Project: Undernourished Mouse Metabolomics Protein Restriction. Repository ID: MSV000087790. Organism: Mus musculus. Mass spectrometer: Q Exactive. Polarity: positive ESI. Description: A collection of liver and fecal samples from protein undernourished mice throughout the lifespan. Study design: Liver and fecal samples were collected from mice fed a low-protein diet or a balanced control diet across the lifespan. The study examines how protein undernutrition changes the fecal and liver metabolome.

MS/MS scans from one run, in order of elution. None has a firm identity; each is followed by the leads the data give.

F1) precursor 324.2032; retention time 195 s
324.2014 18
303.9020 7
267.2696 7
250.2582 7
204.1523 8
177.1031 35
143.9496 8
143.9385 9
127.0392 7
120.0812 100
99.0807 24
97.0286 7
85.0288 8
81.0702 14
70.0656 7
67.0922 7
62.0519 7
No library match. Formula: undetermined. Low-mass fragments fit 120.0812 C8H10N+, 85.0288 C4H5O2+, 81.0702 C6H9+, 70.0656 C4H8N+.

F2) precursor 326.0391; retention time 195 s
326.0387 100 precursor
308.0276 42 C11H10N5O2S2+ (loss of H2O)
295.0195 6 C10H9N5O2S2+•
280.0266 3
279.9970 17 C9H6N5O2S2+ (loss of C2H6O)
279.0252 5 C10H9N5OS2+•
265.0106 6
264.0008 8 C9H6N5OS2+ (loss of C2H6O2)
261.0320 24 C10H7N5O2S+•
260.0255 16 C10H6N5O2S+ (loss of CH6OS)
252.0042 6 C10H8N2O2S2+•
246.0453 30 C10H8N5OS+ (loss of CH4O2S)
245.2043 3
233.0374 39 C9H7N5OS+•
232.0296 10 C9H6N5OS+ (loss of C2H6O2S)
220.0299 4 C8H6N5OS+ (loss of C3H6O2S)
213.1239 28
211.1448 17
188.0152 3
183.1499 7
165.9827 3
162.0130 4 C7H4N3S+ (loss of C4H8N2O3S)
127.0759 7
119.0344 5
116.0708 8
107.0497 5 C7H7O+
104.8978 3
99.0807 7
91.0393 5 C3H7O3+
86.0967 13
84.0447 4 C4H6NO+
81.0702 9 C6H9+
72.9586 3
70.0654 52 C4H8N+
69.9251 3
Tentatively Urothion, CSc1c(C(O)CO)sc2nc3nc(N)[nH]c(=O)c3nc12 (C11H11N5O3S2, [M+H]+). (p = 0.69).
Chance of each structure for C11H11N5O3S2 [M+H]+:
- Urothion, CSc1c(C(O)CO)sc2nc3nc(N)[nH]c(=O)c3nc12, p=0.69
- something else, p=0.31

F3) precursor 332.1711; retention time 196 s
286.2929 6
267.7344 6
259.1911 19
238.1200 6
215.1032 12
213.9815 6
213.1604 16
203.1292 20 C10H19O4+ (loss of C5H7NO3)
201.0877 16
187.1087 24
185.1655 18
183.0772 10
173.0926 22
155.0814 14
142.0865 7 C7H12NO2+ (loss of C8H14O5)
139.1123 19 C9H15O+ (loss of C6H11NO6)
132.1021 28 C6H14NO2+
123.0445 22 C7H7O2+
121.1020 10 C9H13+
110.0607 9 C6H8NO+
107.0496 13 C7H7O+
102.0555 33 C4H8NO2+
86.0967 100 C5H12N+
84.0812 6 C5H10N+
84.0448 13 C4H6NO+
72.0811 51 C4H10N+
70.0652 5 C4H8N+
69.0702 9 C5H9+
63.8958 5
Tentative composition C15H26NO7+. (p = 0.55).
Chance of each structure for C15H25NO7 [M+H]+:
- O=C(O)CCCCCCCCC(=O)NC(CCC(=O)O)C(=O)O (in silico), p=0.20
- something else, p=0.80

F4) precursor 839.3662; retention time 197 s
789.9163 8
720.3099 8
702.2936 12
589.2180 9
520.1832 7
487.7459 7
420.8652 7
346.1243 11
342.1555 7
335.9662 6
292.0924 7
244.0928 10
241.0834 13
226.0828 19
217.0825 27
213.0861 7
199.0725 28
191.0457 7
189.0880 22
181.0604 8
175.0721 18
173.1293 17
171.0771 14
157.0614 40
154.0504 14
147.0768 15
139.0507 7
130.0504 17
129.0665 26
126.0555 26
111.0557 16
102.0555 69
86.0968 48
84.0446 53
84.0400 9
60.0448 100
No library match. Formula: undetermined. Low-mass fragments fit 171.0771 C7H11N2O3+, 157.0614 C6H9N2O3+, 147.0768 C5H11N2O3+, 139.0507 C6H7N2O2+, 130.0504 C5H8NO3+, 129.0665 C5H9N2O2+, 126.0555 C6H8NO2+, 111.0557 C5H7N2O+, 102.0555 C4H8NO2+, 86.0968 C5H12N+, 84.0446 C4H6NO+, 60.0448 C2H6NO+.

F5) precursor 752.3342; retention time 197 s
633.2702 7
615.2653 25
520.1902 10
502.1759 12
486.2346 5
433.1586 11
396.1968 5
346.1270 6
328.1143 12
310.1019 6
286.1043 10
259.0937 11
241.0826 10 C10H13N2O5+
223.0723 8
217.0824 17 C8H13N2O5+
199.0719 30 C8H11N2O4+
195.0773 5 C9H11N2O3+
189.0873 12 C7H13N2O4+
181.0614 8 C8H9N2O3+
175.0719 9 C6H11N2O4+
173.1291 20 C8H17N2O2+
171.0774 11 C7H11N2O3+
157.0615 25 C6H9N2O3+
155.1177 6 C8H15N2O+
154.0505 7 C7H8NO3+
153.0667 7 C7H9N2O2+
147.0775 17 C5H11N2O3+
130.0505 5 C5H8NO3+
129.0664 20 C5H9N2O2+
126.0555 10 C6H8NO2+
102.0554 100 C4H8NO2+
86.0968 58 C5H12N+
84.0447 86 C4H6NO+
69.0701 6 C5H9+
60.0448 47 C2H6NO+
56.0499 10 C3H6N+
Tentative composition C29H50N7O16+. (p = 0.62)

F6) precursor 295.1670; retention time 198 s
295.1653 8 precursor
277.1193 33
249.1613 3
231.1138 23 C13H15N2O2+ (loss of C2H8O2)
186.0921 5 C12H12NO+ (loss of C3H11NO3)
182.0822 12 C9H12NO3+ (loss of C6H11NO)
166.0871 34 C9H12NO2+ (loss of C6H11NO2)
165.0553 4 C9H9O3+ (loss of C6H14N2O)
136.0763 18 C8H10NO+ (loss of C7H13NO3)
120.0813 86 C8H10N+ (loss of C7H13NO4)
119.0495 4
102.0555 10 C4H8NO2+ (loss of C11H15NO2)
86.0968 100 C5H12N+
85.0288 4
84.0448 46 C4H6NO+
81.0701 4
56.0500 4
Ion C15H23N2O4+, likely [M+H]+ of C15H22N2O4; structure open. (p = 0.98).
Chance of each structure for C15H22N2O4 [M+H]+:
- H-Leu-Tyr-OH, CC(C)CC(N)C(=O)NC(Cc1ccc(O)cc1)C(=O)O, p=0.19
- Ile-Tyr, CCC(C)C(N)C(=O)NC(Cc1ccc(O)cc1)C(=O)O, p=0.06
- something else, p=0.75

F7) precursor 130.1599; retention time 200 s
130.1597 100 precursor
125.9611 2
113.9641 3
107.9509 6
97.0081 2
89.9404 8
88.1125 46 C5H14N+ (loss of C3H6)
87.0044 6
86.0966 2
84.0810 5
84.0448 5
74.0967 13 C4H12N+ (loss of C4H8)
74.0239 11
72.9375 2
71.9298 5
67.0549 1
57.0704 9 C4H9+ (loss of C4H11N)
Tentative composition C8H20N+. Likely class: Organonitrogen compounds. (p = 0.86)

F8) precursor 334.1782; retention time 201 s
334.1772 13 precursor
233.1505 7
221.0929 100 C11H13N2O3+ (loss of C6H11NO)
204.0668 5 C11H10NO3+ (loss of C6H14N2O)
203.1035 37 C8H15N2O4+ (loss of C9H9N)
203.0826 15 C11H11N2O2+ (loss of C6H13NO2)
197.0752 4
186.0545 4
175.1086 14 C7H15N2O3+ (loss of C10H9NO)
175.0874 66 C10H11N2O+ (loss of C7H13NO3)
168.0978 4
159.0922 8 C10H11N2+ (loss of C7H13NO4)
158.0609 45 C10H8NO+ (loss of C7H16N2O3)
157.0979 8 C7H13N2O2+ (loss of C10H11NO2)
157.0767 13 C10H9N2+ (loss of C7H15NO4)
148.0765 5 C9H10NO+ (loss of C8H14N2O3)
132.1019 5 C6H14NO2+
132.0450 15 C8H6NO+
130.0869 42 C6H12NO2+
130.0659 32 C9H8N+
123.0443 13 C7H7O2+
112.0762 14 C6H10NO+
107.0498 27 C7H7O+
86.0968 87 C5H12N+
84.0446 7 C4H6NO+
74.0602 33 C3H8NO+
72.0810 4 C4H10N+
67.0548 3
56.0501 8 C3H6N+
Ion C17H24N3O4+, likely [M+H]+ of C17H23N3O4; structure open. (p = 0.78).
Chance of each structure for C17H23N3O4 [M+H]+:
- CC(C)CC(NC(=O)C(N)CC1C(=O)Nc2ccccc21)C(=O)O, p=0.14
- CC(C)CC(N)C(=O)NC(CC1C(=O)Nc2ccccc21)C(=O)O (in silico), p=0.07
- something else, p=0.79
